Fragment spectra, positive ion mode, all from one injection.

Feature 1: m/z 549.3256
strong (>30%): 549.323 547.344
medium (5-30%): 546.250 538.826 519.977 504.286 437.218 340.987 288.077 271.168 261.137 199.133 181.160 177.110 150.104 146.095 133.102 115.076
Fragments with one fitting formula: 133.102 C10H13+, 115.076 C6H11O2+. No confident formula. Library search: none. RT = 4.6 min

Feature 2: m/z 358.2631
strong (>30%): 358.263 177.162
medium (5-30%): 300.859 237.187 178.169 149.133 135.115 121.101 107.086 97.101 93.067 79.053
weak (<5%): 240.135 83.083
Fragments with one fitting formula: 121.101 C9H13+, 107.086 C8H11+, 97.101 C7H13+. No confident formula. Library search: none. RT = 5.9 min

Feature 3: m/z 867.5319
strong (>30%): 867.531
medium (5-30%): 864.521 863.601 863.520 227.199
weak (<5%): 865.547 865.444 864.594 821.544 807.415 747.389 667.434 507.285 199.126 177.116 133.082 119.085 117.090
Fragments with one fitting formula: 119.085 C9H11+. No confident formula. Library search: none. RT = 6.5 min

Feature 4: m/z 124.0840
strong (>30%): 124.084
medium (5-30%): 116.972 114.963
Tentative composition C4H11N3Na+. This scan alone may not settle the call. RT = 8.4 min

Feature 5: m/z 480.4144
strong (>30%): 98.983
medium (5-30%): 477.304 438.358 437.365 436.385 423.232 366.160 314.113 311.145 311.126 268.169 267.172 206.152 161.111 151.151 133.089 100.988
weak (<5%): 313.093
Tentative composition C26H59NO4P+. This scan alone may not settle the call. RT = 8.9 min

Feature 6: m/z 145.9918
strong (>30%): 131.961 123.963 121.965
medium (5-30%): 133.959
Reads as inorganic or metal-containing ion. RT = 10.3 min

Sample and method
Sample origin: Homo sapiens
Instrument: maXis impact HD
This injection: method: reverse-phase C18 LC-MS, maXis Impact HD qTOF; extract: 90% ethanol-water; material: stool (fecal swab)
Study: American Gut Phase 1 - Metabolomics
Tags: human, stool, fecal, metabolome
